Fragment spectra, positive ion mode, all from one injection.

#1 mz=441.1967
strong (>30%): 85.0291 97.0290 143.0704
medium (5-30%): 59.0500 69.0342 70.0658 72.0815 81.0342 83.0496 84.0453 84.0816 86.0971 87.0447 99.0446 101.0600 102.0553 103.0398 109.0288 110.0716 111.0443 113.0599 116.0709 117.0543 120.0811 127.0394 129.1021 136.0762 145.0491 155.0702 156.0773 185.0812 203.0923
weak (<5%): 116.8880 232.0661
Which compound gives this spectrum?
Low-mass fragments fit 156.0773 C6H10N3O2+, 143.0704 C7H11O3+, 136.0762 C8H10NO+, 127.0394 C6H7O3+, 120.0811 C8H10N+, 117.0543 C5H9O3+, 116.0709 C5H10NO2+, 113.0599 C6H9O2+, 111.0443 C6H7O2+, 110.0716 C5H8N3+, 109.0288 C6H5O2+, 103.0398 C4H7O3+, 102.0553 C4H8NO2+, 101.0600 C5H9O2+, 99.0446 C5H7O2+, 97.0290 C5H5O2+, 87.0447 C4H7O2+, 86.0971 C5H12N+, 85.0291 C4H5O2+, 84.0816 C5H10N+, 84.0453 C4H6NO+, 83.0496 C5H7O+, 81.0342 C5H5O+, 72.0815 C4H10N+, 70.0658 C4H8N+, 69.0342 C4H5O+, 59.0500 C3H7O+. No confident formula. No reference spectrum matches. Retention time: 2.2 min.

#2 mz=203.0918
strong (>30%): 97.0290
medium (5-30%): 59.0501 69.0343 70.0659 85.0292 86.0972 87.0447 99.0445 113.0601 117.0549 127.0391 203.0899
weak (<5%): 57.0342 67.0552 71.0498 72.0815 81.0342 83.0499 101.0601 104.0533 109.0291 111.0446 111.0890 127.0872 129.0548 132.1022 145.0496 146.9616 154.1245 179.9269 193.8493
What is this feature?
Low-mass fragments fit 127.0391 C6H7O3+, 117.0549 C5H9O3+, 113.0601 C6H9O2+, 99.0445 C5H7O2+, 97.0290 C5H5O2+, 87.0447 C4H7O2+, 85.0292 C4H5O2+, 70.0659 C4H8N+, 69.0343 C4H5O+. No confident formula. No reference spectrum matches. Retention time: 2.2 min.

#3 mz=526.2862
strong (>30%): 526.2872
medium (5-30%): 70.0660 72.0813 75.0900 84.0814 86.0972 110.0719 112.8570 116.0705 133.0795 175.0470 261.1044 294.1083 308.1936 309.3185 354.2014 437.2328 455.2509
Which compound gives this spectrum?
Low-mass fragments fit 116.0705 C5H10NO2+, 86.0972 C5H12N+, 84.0814 C5H10N+, 72.0813 C4H10N+. No confident formula. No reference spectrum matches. Retention time: 2.3 min.

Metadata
Organism or sample type: Homo sapiens
Mass spectrometer: Q Exactive
Run details: method: C18 reverse phase, ESI positive, Q Exactive; treatment: anti-inflammatory diet; clinical group: rheumatoid arthritis; time: visit T2; extract: methanol-water (1:1); material: feces
Project: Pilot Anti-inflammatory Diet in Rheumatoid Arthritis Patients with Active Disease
